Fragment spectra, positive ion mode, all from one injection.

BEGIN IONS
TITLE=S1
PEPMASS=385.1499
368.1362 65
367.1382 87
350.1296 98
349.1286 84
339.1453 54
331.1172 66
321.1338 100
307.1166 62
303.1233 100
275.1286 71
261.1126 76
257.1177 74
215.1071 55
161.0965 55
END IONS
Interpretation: Ion C18H25O9+, likely [M+H]+ of C18H24O9; structure open. Observed at 4.6 min.
Peak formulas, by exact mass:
161.0965 C11H13O+
215.1071 C14H15O2+
257.1177 C16H17O3+
261.1126 C15H17O4+
275.1286 C16H19O4+
303.1233 C17H19O5+ loss of CH6O4
307.1166 C16H19O6+ loss of C2H6O3
321.1338 C17H21O6+ loss of CH2O2 + H2O
331.1172 C18H19O6+ loss of 3 H2O
339.1453 C17H23O7+ loss of CH2O2
349.1286 C18H21O7+ loss of 2 H2O
367.1382 C18H23O8+ loss of H2O

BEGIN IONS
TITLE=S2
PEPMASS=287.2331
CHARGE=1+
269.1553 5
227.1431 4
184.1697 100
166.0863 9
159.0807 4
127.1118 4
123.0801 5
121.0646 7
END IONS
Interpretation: Tentatively carboxymethyl-dimethyl-[3-(octanoylamino)propyl]azanium, CCCCCCCC(=O)NCCC[N+](C)(C)CC(=O)[O-] (C15H30N2O3, [M+H]+). Likely class: Carboxylic acids and derivatives. Observed at 5.5 min.
Peak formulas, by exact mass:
121.0646 C8H9O+
127.1118 C8H15O+
184.1697 C11H22NO+
Possible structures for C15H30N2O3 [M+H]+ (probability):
carboxymethyl-dimethyl-[3-(octanoylamino)propyl]azanium, CCCCCCCC(=O)NCCC[N+](C)(C)CC(=O)[O-] (0.69)
none of these (0.31)

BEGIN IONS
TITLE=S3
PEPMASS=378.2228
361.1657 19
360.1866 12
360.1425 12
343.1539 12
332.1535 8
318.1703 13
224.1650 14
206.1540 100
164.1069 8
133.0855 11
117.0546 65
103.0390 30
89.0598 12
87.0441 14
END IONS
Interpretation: By mass alone: 164.1069 C10H14NO+, 117.0546 C5H9O3+, 103.0390 C4H7O3+, 89.0598 C4H9O2+, 87.0441 C4H7O2+. No formula scored well. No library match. Observed at 5.6 min.

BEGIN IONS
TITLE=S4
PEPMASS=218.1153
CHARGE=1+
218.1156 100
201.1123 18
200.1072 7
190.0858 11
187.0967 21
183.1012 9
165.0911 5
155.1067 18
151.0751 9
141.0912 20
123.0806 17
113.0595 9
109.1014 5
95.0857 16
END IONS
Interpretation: Ion formula probably C11H17NNaO2+. Observed at 6.1 min.
Peak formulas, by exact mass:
95.0857 C7H11+
109.1014 C8H13+
113.0595 C6H9O2+
141.0912 C8H13O2+ loss of C3H4NNa
151.0751 C9H11O2+ loss of C2H6NNa
155.1067 C9H15O2+ loss of C2H2NNa
165.0911 C10H13O2+ loss of CH4NNa
187.0967 C10H14NNaO+•
201.1123 C11H16NNaO+•
218.1156 C11H17NNaO2+ (precursor)

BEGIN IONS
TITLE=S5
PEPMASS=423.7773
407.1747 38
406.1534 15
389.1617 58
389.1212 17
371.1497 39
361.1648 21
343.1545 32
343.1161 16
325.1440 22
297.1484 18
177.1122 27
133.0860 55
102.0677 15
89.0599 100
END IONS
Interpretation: By mass alone: 133.0860 C6H13O3+, 89.0599 C4H9O2+. No formula scored well. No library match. Observed at 5.2 min.

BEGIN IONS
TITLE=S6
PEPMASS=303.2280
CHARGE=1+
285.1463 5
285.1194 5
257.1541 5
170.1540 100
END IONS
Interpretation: By mass alone: 170.1540 C10H20NO+. Formula candidates: C15H31N2O4+, score 0.27. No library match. Observed at 5.9 min.

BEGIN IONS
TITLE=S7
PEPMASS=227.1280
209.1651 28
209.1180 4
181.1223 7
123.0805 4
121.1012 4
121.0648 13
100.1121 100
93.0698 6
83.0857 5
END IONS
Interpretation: Ion C12H19O4+, likely [M+H]+ of C12H18O4; structure open. Much of the strong signal is not assigned to this ion. Observed at 5.9 min.

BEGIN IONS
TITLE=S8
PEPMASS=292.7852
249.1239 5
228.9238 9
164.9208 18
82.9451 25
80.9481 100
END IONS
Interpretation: Reads as inorganic or metal-containing ion. Observed at 0.8 min.

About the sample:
Source given for the study: environmental samples
Mass spectrometer: Q Exactive
Sample metadata: extract: PPL solid-phase extraction, methanol eluate; material: seawater dissolved organic matter extract; setting: dark incubation experiment
Project: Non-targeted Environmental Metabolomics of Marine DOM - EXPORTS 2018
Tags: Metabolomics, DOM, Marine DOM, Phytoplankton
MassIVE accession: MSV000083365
